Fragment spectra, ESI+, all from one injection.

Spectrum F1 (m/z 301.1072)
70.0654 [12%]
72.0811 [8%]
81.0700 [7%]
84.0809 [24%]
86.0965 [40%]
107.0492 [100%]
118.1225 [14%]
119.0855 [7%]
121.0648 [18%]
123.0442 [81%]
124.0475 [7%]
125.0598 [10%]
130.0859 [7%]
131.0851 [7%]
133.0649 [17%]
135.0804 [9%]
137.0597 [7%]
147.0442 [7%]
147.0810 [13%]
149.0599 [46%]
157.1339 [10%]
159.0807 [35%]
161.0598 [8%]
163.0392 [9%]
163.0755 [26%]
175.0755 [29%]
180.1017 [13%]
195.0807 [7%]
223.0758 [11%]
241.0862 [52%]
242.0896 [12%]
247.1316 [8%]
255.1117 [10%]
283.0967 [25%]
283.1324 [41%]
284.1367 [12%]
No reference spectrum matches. No confident formula. Neutral losses: H2O to 283.0967, C2H4O2 to 241.0862. Fragments with one fitting formula: 157.1339 C8H17N2O+, 131.0851 C10H11+, 119.0855 C9H11+, 118.1225 C6H16NO+, 86.0965 C5H12N+, 84.0809 C5H10N+, 81.0700 C6H9+, 72.0811 C4H10N+, 70.0654 C4H8N+. tR 154 s.

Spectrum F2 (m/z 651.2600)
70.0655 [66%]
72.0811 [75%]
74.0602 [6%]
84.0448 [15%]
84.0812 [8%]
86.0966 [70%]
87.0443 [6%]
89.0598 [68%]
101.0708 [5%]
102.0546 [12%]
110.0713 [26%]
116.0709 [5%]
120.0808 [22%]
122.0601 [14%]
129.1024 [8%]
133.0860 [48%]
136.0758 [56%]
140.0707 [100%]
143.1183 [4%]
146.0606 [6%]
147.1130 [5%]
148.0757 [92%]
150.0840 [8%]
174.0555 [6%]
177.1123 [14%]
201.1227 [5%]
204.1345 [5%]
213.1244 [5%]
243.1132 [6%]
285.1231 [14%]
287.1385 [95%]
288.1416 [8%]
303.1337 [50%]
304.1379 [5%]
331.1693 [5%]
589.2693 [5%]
Ion formula probably C33H39N4O10+. tR 155 s.
Fragment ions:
  589.2693 = C32H37N4O7+
  303.1337 = C16H19N2O4+
  287.1385 = C16H19N2O3+
  285.1231 = C16H17N2O3+
  243.1132 = C14H15N2O2+
  213.1244 = C10H17N2O3+
  204.1345 = C8H18N3O3+
  201.1227 = C9H17N2O3+
  177.1123 = C8H17O4+
  174.0555 = C10H8NO2+
  148.0757 = C9H10NO+
  147.1130 = C6H15N2O2+
  146.0606 = C9H8NO+
  143.1183 = C7H15N2O+
  140.0707 = C7H10NO2+
  136.0758 = C8H10NO+
  133.0860 = C6H13O3+
  129.1024 = C6H13N2O+
  122.0601 = C7H8NO+
  120.0808 = C8H10N+
  116.0709 = C5H10NO2+
  110.0713 = C5H8N3+
  102.0546 = C4H8NO2+
  101.0708 = C4H9N2O+
  89.0598 = C4H9O2+
  87.0443 = C4H7O2+
  86.0966 = C5H12N+
  84.0812 = C5H10N+
  84.0448 = C4H6NO+
  74.0602 = C3H8NO+
  72.0811 = C4H10N+
  70.0655 = C4H8N+

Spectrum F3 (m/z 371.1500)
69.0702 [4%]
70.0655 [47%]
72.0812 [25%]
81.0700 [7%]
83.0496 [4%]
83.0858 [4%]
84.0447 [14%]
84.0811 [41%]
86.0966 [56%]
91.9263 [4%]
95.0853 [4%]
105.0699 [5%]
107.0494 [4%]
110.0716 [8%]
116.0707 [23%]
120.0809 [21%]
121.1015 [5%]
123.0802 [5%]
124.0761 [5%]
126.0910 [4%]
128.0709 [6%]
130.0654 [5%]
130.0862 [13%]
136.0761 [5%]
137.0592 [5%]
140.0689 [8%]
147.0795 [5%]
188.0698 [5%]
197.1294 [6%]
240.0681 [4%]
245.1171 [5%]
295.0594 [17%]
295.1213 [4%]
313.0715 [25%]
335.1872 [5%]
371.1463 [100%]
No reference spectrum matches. Formula candidates: C22H19N4O2+ 0.19. Fragments with one fitting formula: 136.0761 C8H10NO+, 130.0654 C9H8N+, 124.0761 C7H10NO+, 121.1015 C9H13+, 120.0809 C8H10N+, 116.0707 C5H10NO2+, 105.0699 C8H9+, 95.0853 C7H11+, 86.0966 C5H12N+, 84.0811 C5H10N+, 84.0447 C4H6NO+, 83.0858 C6H11+, 83.0496 C5H7O+, 81.0700 C6H9+, 72.0812 C4H10N+, 70.0655 C4H8N+, 69.0702 C5H9+. tR 147 s.

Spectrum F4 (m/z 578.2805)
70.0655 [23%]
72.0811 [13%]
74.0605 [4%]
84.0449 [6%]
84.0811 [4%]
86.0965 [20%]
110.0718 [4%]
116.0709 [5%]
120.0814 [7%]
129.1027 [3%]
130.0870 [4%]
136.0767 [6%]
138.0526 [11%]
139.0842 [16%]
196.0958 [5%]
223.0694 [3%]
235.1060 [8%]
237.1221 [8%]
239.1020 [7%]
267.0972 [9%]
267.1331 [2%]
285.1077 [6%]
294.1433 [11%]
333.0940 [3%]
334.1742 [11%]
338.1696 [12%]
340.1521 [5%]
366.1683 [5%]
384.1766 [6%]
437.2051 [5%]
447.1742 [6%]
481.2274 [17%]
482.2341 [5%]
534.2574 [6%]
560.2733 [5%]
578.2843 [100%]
C25H41N5NaO9+; most likely C25H41N5O9 as [M+Na]+. No structure assigned. tR 138 s.
Fragment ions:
  578.2843 = precursor
  482.2341 = C22H37NNaO9+
  267.0972 = C12H15N2O5+
  239.1020 = C11H15N2O4+
  235.1060 = C10H16N2NaO3+
  223.0694 = C8H12N2NaO4+
  139.0842 = C5H12N2NaO+
  138.0526 = C5H9NNaO2+
  136.0767 = C8H10NO+
  130.0870 = C6H12NO2+
  129.1027 = C6H13N2O+
  120.0814 = C8H10N+
  116.0709 = C5H10NO2+
  110.0718 = C5H8N3+
  86.0965 = C5H12N+
  84.0811 = C5H10N+
  84.0449 = C4H6NO+
  74.0605 = C3H8NO+
  72.0811 = C4H10N+
  70.0655 = C4H8N+

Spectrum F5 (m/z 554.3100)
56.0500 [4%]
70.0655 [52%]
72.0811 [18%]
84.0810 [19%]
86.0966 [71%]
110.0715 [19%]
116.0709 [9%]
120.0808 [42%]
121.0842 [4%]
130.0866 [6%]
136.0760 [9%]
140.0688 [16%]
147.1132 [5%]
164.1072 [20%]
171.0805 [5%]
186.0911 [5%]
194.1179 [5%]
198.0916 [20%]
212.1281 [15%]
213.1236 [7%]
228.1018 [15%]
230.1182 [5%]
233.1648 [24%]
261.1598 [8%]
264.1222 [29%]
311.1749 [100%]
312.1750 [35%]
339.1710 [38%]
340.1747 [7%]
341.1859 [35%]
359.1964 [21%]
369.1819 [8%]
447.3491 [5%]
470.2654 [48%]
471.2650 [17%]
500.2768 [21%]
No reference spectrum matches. No confident formula. Neutral losses: 3 H2O to 500.2768. Fragments with one fitting formula: 136.0760 C8H10NO+, 130.0866 C6H12NO2+, 120.0808 C8H10N+, 116.0709 C5H10NO2+, 86.0966 C5H12N+, 84.0810 C5H10N+, 72.0811 C4H10N+, 70.0655 C4H8N+. tR 166 s.

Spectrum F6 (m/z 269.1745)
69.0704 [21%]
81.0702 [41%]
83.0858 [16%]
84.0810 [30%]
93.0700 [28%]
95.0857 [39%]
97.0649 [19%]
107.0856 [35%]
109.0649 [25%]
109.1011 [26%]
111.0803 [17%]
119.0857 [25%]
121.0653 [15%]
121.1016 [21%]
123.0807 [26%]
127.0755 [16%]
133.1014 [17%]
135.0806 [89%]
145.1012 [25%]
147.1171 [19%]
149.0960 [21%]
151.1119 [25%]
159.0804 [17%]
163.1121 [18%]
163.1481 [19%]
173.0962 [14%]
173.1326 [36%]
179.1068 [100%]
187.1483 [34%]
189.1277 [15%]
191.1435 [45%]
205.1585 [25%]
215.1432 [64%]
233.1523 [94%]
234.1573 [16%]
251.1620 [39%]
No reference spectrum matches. No confident formula. Neutral losses: 3 H2O to 215.1432, CH2O2 + H2O to 205.1585. Fragments with one fitting formula: 163.1481 C12H19+, 163.1121 C11H15O+, 147.1171 C11H15+, 133.1014 C10H13+, 123.0807 C8H11O+, 121.1016 C9H13+, 121.0653 C8H9O+, 119.0857 C9H11+, 109.1011 C8H13+, 107.0856 C8H11+, 95.0857 C7H11+, 93.0700 C7H9+, 84.0810 C5H10N+, 83.0858 C6H11+, 81.0702 C6H9+, 69.0704 C5H9+. tR 148 s.

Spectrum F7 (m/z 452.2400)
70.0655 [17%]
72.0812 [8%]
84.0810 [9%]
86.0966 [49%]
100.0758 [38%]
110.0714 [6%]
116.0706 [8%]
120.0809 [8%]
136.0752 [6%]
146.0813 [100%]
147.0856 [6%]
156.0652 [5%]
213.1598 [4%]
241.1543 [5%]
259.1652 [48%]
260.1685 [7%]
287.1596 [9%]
C22H34N3O7+; most likely C22H33N3O7 as [M+H]+. No structure assigned. Likely class: Carboxylic acids and derivatives. tR 151 s.
Fragment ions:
  287.1596 = C13H23N2O5+
  259.1652 = C12H23N2O4+
  241.1543 = C12H21N2O3+
  213.1598 = C11H21N2O2+
  156.0652 = C7H10NO3+
  146.0813 = C6H12NO3+
  136.0752 = C8H10NO+
  120.0809 = C8H10N+
  116.0706 = C5H10NO2+
  110.0714 = C5H8N3+
  100.0758 = C5H10NO+
  86.0966 = C5H12N+
  84.0810 = C5H10N+
  72.0812 = C4H10N+
  70.0655 = C4H8N+

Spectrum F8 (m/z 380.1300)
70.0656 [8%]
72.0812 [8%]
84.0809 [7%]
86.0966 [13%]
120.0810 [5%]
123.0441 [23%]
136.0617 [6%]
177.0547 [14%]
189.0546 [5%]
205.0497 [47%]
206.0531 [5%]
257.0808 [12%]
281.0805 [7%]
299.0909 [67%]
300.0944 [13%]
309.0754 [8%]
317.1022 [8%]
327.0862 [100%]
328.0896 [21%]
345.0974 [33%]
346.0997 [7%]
Likely metal adduct ion. tR 138 s.

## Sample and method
Source: Mus musculus
Instrument: Q Exactive
Preparation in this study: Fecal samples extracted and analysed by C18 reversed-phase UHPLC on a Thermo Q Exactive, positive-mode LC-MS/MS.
Treatment: sleep disruption
Method: C18 RP UHPLC, Q Exactive, positive mode
Strain: C57BL/6N
Material: feces
Latitude and longitude as deposited: 42.06 N, 87.67 W
Medium: regular chow diet
Time: day 4 of sleep disruption
Project: ONR MouseStudy
Keywords: Sleep Disruption
Accession: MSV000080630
